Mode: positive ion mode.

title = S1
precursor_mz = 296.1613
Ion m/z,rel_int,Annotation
191.118,100,C11H15N2O+ (C3H7NO3 lost)
182.129,41,C9H16N3O+ (C5H6O3 lost)
183.133,40,
114.066,31,C4H8N3O+ (C10H14O3 lost)
149.107,28,C9H13N2+ (C5H9NO4 lost)
254.150,28,C12H20N3O3+ (C2H2O lost)
84.081,22,C5H10N+
296.161,22,C14H22N3O4+ precursor
100.076,21,C5H10NO+ (C9H12N2O3 lost)
132.081,12,C9H10N+ (C5H12N2O4 lost)
126.066,7,C5H8N3O+ (C9H14O3 lost)
139.074,7,
70.065,7,C4H8N+
251.103,7,C12H15N2O4+ (C2H7N lost)
ID: Best ion formula, uncertain: C14H22N3O4+. The call may need more than this one scan. RT = 190 s

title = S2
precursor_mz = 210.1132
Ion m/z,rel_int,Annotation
96.044,100,C5H6NO+ (C6H10O2 lost)
210.112,86,C11H16NO3+ precursor
164.060,15,
69.070,12,C5H9+ (C6H7NO3 lost)
140.034,8,C6H6NO3+ (C5H10 lost)
162.055,8,C9H8NO2+ (C2H8O lost)
73.065,7,C4H9O+ (C7H7NO2 lost)
182.044,4,
ID: Best ion formula, uncertain: C11H16NO3+. RT = 190 s.
Structure candidates for C11H15NO3 [M+H]+, most likely first: 2-(3-hydroxypyridin-1-ium-1-yl)-4-methylpentanoate, CC(C)CC(C(=O)[O-])[n+]1cccc(O)c1: 14%; something else: 86%

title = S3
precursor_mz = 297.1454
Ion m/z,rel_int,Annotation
297.145,100,C14H21N2O5+ precursor
84.081,82,C5H10N+
126.055,21,C6H8NO2+ (C8H13NO3 lost)
192.103,17,
192.121,16,
234.160,15,
191.119,15,C11H15N2O+ (C3H6O4 lost)
279.074,14,
183.133,13,
130.087,12,C6H12NO2+ (C8H9NO3 lost)
100.076,10,C5H10NO+ (C9H11NO4 lost)
252.171,9,
86.097,9,C5H12N+
114.066,9,
ID: Ion C14H21N2O5+, likely [M+H]+ of C14H20N2O5; structure open. Likely class: Carboxylic acids and derivatives. RT = 190 s

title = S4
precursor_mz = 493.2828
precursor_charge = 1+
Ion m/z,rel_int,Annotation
493.282,100,C28H37N4O4+ precursor
84.081,43,C5H10N+
112.112,32,C7H14N+
155.118,24,C8H15N2O+
70.065,15,C4H8N+
98.097,12,C6H12N+
129.139,9,C7H17N2+
113.071,9,C5H9N2O+
265.086,9,C17H13O3+
212.176,7,C11H22N3O+
72.081,6,C4H10N+
251.070,6,C16H11O3+
86.097,5,C5H12N+
247.076,5,C17H11O2+
ID: [M+H]+ of C28H36N4O4; a weak lead is O=C1CC2NCCCNCCCCN(CCCN1)C(=O)C1c3c(cccc32)OC1c1ccc(O)cc1 or something close to it. RT = 191 s.
Structure candidates for C28H36N4O4 [M+H]+, most likely first: O=C1C2c3cc(ccc3OC2c2ccc(O)cc2)C2CC(O)=NCCCN1CCCCNCCCN2: 30%; O=C1CC2NCCCNCCCCN(CCCN1)C(=O)C1c3c(cccc32)OC1c1ccc(O)cc1: 18%; O=C1CC2NCCCNCCCCN(CCCN1)C(=O)C=Cc1ccc(O)c(c1)Oc1ccc2cc1: 8%; something else: 44%

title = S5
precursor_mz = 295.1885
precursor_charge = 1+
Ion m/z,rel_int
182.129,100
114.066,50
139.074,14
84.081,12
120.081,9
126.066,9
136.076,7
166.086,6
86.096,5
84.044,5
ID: Small ions: 126.066 C5H8N3O+, 120.081 C8H10N+, 114.066 C4H8N3O+, 86.096 C5H12N+, 84.081 C5H10N+. Formula candidates: C13H23N6O2+ (score 0.17, explains 95%). RT = 192 s

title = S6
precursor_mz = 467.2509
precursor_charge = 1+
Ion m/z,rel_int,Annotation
467.251,100,C22H35N4O7+ precursor
84.081,48,C5H10N+
191.118,20,C11H15N2O+
70.065,16,C4H8N+
86.097,14,C5H12N+
362.206,13,C19H28N3O4+ (C3H7NO3 lost)
255.134,9,C12H19N2O4+
130.086,8,C6H12NO2+
318.217,8,C18H28N3O2+ (C4H7NO5 lost)
128.071,7,C6H10NO2+
192.102,6,C11H14NO2+
110.071,6,C5H8N3+
425.242,6,
141.066,5,C6H9N2O2+
ID: Best ion formula, uncertain: C22H35N4O7+. RT = 194 s.
Structure candidates for C22H34N4O7 [M+H]+, most likely first: CC(=O)NC(CCCCN=c1ccn(CCCCC(NC(C)=O)C(=O)O)c(C)c1O)C(=O)O: 11%; something else: 89%

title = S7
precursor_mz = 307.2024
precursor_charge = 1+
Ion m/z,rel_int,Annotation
307.202,100,C17H27N2O3+ precursor
84.081,58,C5H10N+
136.112,38,C9H14N+ (C8H13NO3 lost)
86.097,17,C5H12N+
70.065,16,C4H8N+
130.087,15,C6H12NO2+ (C11H15NO lost)
114.091,13,C6H12NO+ (C11H15NO2 lost)
126.091,6,C7H12NO+ (C10H15NO2 lost)
67.054,5,C5H7+
85.065,5,C5H9O+
69.070,5,C5H9+
60.045,4,C2H6NO+
121.089,4,
102.091,3,C5H12NO+
ID: Best ion formula, uncertain: C17H27N2O3+. The call may need more than this one scan. RT = 194 s

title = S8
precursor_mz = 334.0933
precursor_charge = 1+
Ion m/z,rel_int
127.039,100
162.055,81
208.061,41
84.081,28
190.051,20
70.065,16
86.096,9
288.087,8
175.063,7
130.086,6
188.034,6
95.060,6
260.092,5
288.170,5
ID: Formula candidates: C16H16NO7+ (score 0.88, explains 88%). If right, neutral C16H15NO7, [M+H]+. Under C16H16NO7+: main product ions: 288.087 C15H14NO5+, 260.092 C14H14NO4+, 208.061 C10H10NO4+, 190.051 C10H8NO3+, 188.034 C10H6NO3+, 162.055 C9H8NO2+, 127.039 C6H7O3+, 84.081 C5H10N+, 70.065 C4H8N+. RT = 195 s

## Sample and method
Source: Mus musculus
Instrument: Q Exactive
Sample: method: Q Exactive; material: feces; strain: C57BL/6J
Title: Hyperglycemic Gut Antibiotic Resilience
Keywords: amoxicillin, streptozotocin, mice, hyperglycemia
